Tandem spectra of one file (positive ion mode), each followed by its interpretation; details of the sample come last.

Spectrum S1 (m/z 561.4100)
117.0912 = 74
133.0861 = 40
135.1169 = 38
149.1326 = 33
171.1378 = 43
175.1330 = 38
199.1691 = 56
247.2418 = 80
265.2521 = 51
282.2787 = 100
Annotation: Low-mass fragments fit 149.1326 C11H17+, 135.1169 C10H15+, 117.0912 C6H13O2+. Retention time: 2316 s.

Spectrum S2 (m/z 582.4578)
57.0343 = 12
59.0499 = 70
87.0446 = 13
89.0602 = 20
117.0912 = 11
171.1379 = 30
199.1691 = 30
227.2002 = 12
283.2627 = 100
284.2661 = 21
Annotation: Low-mass fragments fit 117.0912 C6H13O2+, 89.0602 C4H9O2+, 87.0446 C4H7O2+, 59.0499 C3H7O+, 57.0343 C3H5O+. Often a marker: 89.0602 (polyethylene glycol unit); isomers are possible. Retention time: 2316 s.

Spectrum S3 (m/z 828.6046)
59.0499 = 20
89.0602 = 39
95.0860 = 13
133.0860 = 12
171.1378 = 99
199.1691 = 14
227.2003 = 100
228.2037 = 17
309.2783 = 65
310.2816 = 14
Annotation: Low-mass fragments fit 95.0860 C7H11+, 89.0602 C4H9O2+, 59.0499 C3H7O+. Often a marker: 89.0602 (polyethylene glycol unit); isomers are possible. Retention time: 2316 s.

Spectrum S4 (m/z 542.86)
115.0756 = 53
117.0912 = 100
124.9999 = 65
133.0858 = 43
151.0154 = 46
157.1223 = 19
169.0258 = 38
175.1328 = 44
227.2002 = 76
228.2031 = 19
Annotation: Low-mass fragments fit 115.0756 C6H11O2+. Retention time: 2316 s.

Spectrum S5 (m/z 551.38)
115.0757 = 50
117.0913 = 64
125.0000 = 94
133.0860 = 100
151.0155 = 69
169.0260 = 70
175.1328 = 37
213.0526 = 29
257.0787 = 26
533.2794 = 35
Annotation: Low-mass fragments fit 117.0913 C6H13O2+, 115.0757 C6H11O2+. Retention time: 2317 s.

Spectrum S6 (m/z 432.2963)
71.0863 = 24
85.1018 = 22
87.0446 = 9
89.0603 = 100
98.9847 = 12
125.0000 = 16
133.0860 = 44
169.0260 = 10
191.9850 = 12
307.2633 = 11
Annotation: Low-mass fragments fit 89.0603 C4H9O2+, 87.0446 C4H7O2+, 85.1018 C6H13+, 71.0863 C5H11+. Often a marker: 89.0603 (polyethylene glycol unit); isomers are possible. Retention time: 2317 s.

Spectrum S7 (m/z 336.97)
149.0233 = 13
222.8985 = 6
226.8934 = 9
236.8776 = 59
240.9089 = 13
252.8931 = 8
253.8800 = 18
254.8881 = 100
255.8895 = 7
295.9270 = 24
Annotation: Not annotated. Retention time: 2318 s.

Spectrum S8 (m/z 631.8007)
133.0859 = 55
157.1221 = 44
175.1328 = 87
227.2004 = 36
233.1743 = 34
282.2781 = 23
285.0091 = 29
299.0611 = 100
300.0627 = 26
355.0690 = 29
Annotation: Not annotated. Retention time: 2318 s.

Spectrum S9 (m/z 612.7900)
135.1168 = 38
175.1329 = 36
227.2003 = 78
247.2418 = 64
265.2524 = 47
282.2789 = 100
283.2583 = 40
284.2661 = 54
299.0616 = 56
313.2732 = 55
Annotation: Low-mass fragments fit 135.1168 C10H15+. Retention time: 2319 s.

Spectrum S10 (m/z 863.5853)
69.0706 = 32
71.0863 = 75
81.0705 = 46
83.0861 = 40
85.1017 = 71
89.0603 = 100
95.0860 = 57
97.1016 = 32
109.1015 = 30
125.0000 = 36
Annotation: Low-mass fragments fit 109.1015 C8H13+, 97.1016 C7H13+, 95.0860 C7H11+, 89.0603 C4H9O2+, 85.1017 C6H13+, 83.0861 C6H11+, 81.0705 C6H9+, 71.0863 C5H11+, 69.0706 C5H9+. Often a marker: 89.0603 (polyethylene glycol unit); isomers are possible. Retention time: 2319 s.

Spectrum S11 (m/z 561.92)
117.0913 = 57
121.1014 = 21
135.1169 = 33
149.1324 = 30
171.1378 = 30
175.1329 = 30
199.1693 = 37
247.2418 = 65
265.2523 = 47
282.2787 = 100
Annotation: Low-mass fragments fit 149.1324 C11H17+, 135.1169 C10H15+, 121.1014 C9H13+, 117.0913 C6H13O2+. Retention time: 2320 s.

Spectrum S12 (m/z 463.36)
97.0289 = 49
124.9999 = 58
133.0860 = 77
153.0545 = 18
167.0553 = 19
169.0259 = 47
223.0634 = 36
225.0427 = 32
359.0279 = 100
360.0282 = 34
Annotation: Low-mass fragments fit 97.0289 C5H5O2+. Retention time: 2320 s.

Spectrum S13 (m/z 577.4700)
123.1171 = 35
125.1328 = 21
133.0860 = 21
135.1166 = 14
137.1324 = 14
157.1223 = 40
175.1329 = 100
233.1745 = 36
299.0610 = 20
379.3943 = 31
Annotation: Low-mass fragments fit 137.1324 C10H17+, 125.1328 C9H17+, 123.1171 C9H15+. Retention time: 2324 s.

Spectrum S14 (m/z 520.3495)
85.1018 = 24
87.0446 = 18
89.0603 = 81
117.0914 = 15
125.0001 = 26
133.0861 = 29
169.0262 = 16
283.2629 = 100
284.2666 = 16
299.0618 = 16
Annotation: Low-mass fragments fit 117.0914 C6H13O2+, 89.0603 C4H9O2+, 87.0446 C4H7O2+, 85.1018 C6H13+. Often a marker: 89.0603 (polyethylene glycol unit); isomers are possible. Retention time: 2324 s.

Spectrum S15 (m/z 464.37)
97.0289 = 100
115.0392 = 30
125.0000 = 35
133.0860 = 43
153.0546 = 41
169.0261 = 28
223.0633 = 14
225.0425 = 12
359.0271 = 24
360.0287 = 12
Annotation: Low-mass fragments fit 115.0392 C5H7O3+, 97.0289 C5H5O2+. Retention time: 2326 s.

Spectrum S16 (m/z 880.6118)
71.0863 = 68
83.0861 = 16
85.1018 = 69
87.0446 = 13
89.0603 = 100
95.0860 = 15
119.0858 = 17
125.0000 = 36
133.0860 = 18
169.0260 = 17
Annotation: Low-mass fragments fit 119.0858 C9H11+, 95.0860 C7H11+, 89.0603 C4H9O2+, 87.0446 C4H7O2+, 85.1018 C6H13+, 83.0861 C6H11+, 71.0863 C5H11+. Often a marker: 89.0603 (polyethylene glycol unit); isomers are possible. Retention time: 2327 s.

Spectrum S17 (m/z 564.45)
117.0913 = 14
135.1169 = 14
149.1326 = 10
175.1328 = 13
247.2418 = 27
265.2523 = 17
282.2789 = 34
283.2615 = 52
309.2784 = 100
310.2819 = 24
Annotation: Low-mass fragments fit 149.1326 C11H17+, 135.1169 C10H15+, 117.0913 C6H13O2+. Retention time: 2328 s.

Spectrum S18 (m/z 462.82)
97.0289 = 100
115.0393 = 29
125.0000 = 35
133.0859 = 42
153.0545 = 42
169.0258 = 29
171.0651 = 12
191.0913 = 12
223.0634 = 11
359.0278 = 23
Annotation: Low-mass fragments fit 115.0393 C5H7O3+, 97.0289 C5H5O2+. Retention time: 2328 s.

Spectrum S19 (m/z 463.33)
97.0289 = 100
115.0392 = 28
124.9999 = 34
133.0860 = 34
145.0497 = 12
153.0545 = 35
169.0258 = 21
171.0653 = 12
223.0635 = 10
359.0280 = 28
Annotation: Low-mass fragments fit 115.0392 C5H7O3+, 97.0289 C5H5O2+. Retention time: 2329 s.

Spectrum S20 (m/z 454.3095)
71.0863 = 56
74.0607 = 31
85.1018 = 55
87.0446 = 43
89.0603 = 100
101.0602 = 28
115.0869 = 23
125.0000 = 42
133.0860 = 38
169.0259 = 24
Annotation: Low-mass fragments fit 115.0869 C5H11N2O+, 101.0602 C5H9O2+, 89.0603 C4H9O2+, 87.0446 C4H7O2+, 85.1018 C6H13+, 74.0607 C3H8NO+, 71.0863 C5H11+. Often a marker: 89.0603 (polyethylene glycol unit); isomers are possible. Retention time: 2329 s.

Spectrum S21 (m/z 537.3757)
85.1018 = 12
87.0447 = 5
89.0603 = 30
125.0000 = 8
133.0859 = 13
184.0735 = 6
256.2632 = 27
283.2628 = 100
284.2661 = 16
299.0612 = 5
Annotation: Low-mass fragments fit 89.0603 C4H9O2+, 87.0447 C4H7O2+, 85.1018 C6H13+. Often a marker: 89.0603 (polyethylene glycol unit); isomers are possible. Retention time: 2330 s.

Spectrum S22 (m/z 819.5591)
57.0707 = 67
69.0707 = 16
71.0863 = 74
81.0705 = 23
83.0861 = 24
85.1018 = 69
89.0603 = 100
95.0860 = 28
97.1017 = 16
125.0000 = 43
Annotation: Low-mass fragments fit 97.1017 C7H13+, 95.0860 C7H11+, 89.0603 C4H9O2+, 85.1018 C6H13+, 83.0861 C6H11+, 81.0705 C6H9+, 71.0863 C5H11+, 69.0707 C5H9+, 57.0707 C4H9+. Often a marker: 89.0603 (polyethylene glycol unit); isomers are possible. Retention time: 2330 s.

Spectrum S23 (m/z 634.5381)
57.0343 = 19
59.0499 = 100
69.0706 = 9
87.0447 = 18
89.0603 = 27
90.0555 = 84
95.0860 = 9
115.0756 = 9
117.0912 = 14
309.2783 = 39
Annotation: Low-mass fragments fit 117.0912 C6H13O2+, 115.0756 C6H11O2+, 95.0860 C7H11+, 90.0555 C3H8NO2+, 89.0603 C4H9O2+, 87.0447 C4H7O2+, 69.0706 C5H9+, 59.0499 C3H7O+, 57.0343 C3H5O+. Often a marker: 89.0603 (polyethylene glycol unit); isomers are possible. Retention time: 2330 s.

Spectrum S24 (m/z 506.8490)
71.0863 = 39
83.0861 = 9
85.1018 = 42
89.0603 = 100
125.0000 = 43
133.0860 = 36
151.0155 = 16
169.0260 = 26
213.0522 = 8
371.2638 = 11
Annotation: Low-mass fragments fit 89.0603 C4H9O2+, 85.1018 C6H13+, 83.0861 C6H11+, 71.0863 C5H11+. Often a marker: 89.0603 (polyethylene glycol unit); isomers are possible. Retention time: 2333 s.

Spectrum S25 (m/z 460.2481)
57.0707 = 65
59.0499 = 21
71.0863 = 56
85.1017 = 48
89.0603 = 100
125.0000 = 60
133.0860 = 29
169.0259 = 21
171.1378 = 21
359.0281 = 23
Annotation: Low-mass fragments fit 89.0603 C4H9O2+, 85.1017 C6H13+, 71.0863 C5H11+, 59.0499 C3H7O+, 57.0707 C4H9+. Often a marker: 89.0603 (polyethylene glycol unit); isomers are possible. Retention time: 2333 s.

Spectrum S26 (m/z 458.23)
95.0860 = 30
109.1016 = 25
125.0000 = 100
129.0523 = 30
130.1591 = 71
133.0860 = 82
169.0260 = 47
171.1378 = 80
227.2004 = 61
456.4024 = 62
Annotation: Low-mass fragments fit 130.1591 C8H20N+, 109.1016 C8H13+, 95.0860 C7H11+. Retention time: 2333 s.

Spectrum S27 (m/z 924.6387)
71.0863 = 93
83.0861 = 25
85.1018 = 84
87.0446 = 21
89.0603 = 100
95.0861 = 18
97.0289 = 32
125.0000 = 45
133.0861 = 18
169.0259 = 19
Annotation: Low-mass fragments fit 97.0289 C5H5O2+, 95.0861 C7H11+, 89.0603 C4H9O2+, 87.0446 C4H7O2+, 85.1018 C6H13+, 83.0861 C6H11+, 71.0863 C5H11+. Often a marker: 89.0603 (polyethylene glycol unit); isomers are possible. Retention time: 2334 s.

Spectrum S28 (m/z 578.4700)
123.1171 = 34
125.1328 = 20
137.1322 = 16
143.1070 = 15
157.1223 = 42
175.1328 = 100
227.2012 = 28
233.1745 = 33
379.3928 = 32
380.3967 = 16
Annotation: Low-mass fragments fit 125.1328 C9H17+, 123.1171 C9H15+. Retention time: 2334 s.

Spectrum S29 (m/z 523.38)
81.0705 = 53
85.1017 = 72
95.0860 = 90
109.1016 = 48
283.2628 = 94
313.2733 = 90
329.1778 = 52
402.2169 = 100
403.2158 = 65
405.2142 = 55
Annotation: Low-mass fragments fit 109.1016 C8H13+, 95.0860 C7H11+, 85.1017 C6H13+, 81.0705 C6H9+. Retention time: 2335 s.

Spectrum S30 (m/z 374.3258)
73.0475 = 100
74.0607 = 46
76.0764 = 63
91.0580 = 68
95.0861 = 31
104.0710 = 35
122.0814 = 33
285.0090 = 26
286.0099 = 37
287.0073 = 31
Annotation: Low-mass fragments fit 122.0814 C4H12NO3+, 104.0710 C4H10NO2+, 95.0861 C7H11+, 76.0764 C3H10NO+, 74.0607 C3H8NO+. Retention time: 2336 s.

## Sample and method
Source: Theonella swinhoei
Instrument: Q Exactive
Preparation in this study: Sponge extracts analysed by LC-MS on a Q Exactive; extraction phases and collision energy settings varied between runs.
Data set: Theonella swinhoei (white chemotype)
Accession: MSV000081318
